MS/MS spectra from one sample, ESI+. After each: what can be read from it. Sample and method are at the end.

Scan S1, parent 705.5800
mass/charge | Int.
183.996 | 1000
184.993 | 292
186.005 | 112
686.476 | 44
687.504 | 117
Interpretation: Ion formula probably C40H82O7P+. A better scan would help confirm this. Much of the strong signal is not assigned to this ion. Retention 18.4 min.

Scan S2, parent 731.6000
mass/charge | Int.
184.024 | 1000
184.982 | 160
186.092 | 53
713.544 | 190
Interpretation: Ion formula probably C41H82N2O6P+. What was isolated is the M+2 isotope of that ion. Retention 18.5 min.

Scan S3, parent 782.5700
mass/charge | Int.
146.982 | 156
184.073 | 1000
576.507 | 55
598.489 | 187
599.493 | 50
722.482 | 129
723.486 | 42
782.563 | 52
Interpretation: Ion formula probably C42H82NNaO8P+. Likely class: Glycerophospholipids. Retention 19.0 min.
Assigned peaks: 782.563 C42H82NNaO8P+ precursor; 146.982 C2H5NaO4P+

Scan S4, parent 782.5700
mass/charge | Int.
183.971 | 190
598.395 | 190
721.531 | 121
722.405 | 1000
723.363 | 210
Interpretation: Ion formula probably C44H81NO8P+. A better scan would help confirm this. Much of the strong signal is not assigned to this ion. Retention 19.0 min.

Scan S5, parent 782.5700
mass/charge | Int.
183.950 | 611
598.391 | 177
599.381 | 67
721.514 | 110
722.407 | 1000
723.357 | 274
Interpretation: Ion formula probably C42H82NNaO8P+. A better scan would help confirm this. Much of the strong signal is not assigned to this ion. Retention 19.2 min.

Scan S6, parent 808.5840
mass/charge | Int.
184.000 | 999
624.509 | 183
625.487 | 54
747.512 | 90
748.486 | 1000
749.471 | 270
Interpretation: The ion is C46H83NO8P+. A better scan would help confirm this. Much of the strong signal is not assigned to this ion. Retention 19.3 min.

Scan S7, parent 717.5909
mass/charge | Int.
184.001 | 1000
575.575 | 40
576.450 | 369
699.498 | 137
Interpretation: Likely the lipid PE-Cer 38:1;O2 (C40H81N2O6P, [M+H]+). A better scan would help confirm this. Retention 19.3 min.
Assigned peaks: 575.575 C39H75O2+; 184.001 C3H7NO6P+

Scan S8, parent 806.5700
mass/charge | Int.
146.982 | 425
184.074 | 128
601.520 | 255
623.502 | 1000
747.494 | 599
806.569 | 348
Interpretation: Likely the lipid PC 36:3 (C44H82NO8P, [M+Na]+). Retention 19.6 min.
Assigned peaks: 806.569 C44H82NNaO8P+ precursor; 747.494 C41H73NaO8P+ loss of C3H9N; 601.520 C39H69O4+; 146.982 C2H5NaO4P+

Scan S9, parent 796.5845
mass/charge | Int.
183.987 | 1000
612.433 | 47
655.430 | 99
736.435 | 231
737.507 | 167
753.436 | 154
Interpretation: Ion formula probably C45H83NO8P+. A better scan would help confirm this. Retention 19.8 min.

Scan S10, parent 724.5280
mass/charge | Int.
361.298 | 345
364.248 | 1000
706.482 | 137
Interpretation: Ion formula probably C41H75NO7P+. Retention 20.0 min.
Assigned peaks: 364.248 C21H34NO4+; 361.298 C23H39NO2+•

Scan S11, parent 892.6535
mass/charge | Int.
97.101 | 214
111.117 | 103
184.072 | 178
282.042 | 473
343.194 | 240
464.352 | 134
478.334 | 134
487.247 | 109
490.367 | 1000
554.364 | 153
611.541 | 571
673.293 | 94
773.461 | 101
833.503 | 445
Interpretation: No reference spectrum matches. No formula scored well. By mass alone: 111.117 C8H15+, 97.101 C7H13+. Retention 20.1 min.

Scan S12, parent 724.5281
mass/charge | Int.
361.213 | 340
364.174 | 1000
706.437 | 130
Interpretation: Ion formula probably C41H75NO7P+. A better scan would help confirm this. Retention 20.2 min.

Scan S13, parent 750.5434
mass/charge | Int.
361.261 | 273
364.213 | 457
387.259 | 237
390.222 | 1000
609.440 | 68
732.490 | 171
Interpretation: Ion formula probably C43H77NO7P+. A better scan would help confirm this. Retention 20.2 min.

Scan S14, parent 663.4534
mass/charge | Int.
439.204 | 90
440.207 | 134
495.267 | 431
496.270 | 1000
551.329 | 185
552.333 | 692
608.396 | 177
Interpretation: [M+H]+ of C42H63O4P, probably Tris(2,4-di-tert-butylphenyl)phosphate, CC(C)(C)c1ccc(OP(=O)(Oc2ccc(C(C)(C)C)cc2C(C)(C)C)Oc2ccc(C(C)(C)C)cc2C(C)(C)C)c(C(C)(C)C)c1. Retention 20.9 min.

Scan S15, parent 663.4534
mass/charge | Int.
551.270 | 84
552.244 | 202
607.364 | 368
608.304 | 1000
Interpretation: The ion is C42H64O4P+. A better scan would help confirm this. Much of the strong signal is not assigned to this ion. Retention 20.9 min.

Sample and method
Source: Homo sapiens
MS platform: LTQ Velos ETD
Run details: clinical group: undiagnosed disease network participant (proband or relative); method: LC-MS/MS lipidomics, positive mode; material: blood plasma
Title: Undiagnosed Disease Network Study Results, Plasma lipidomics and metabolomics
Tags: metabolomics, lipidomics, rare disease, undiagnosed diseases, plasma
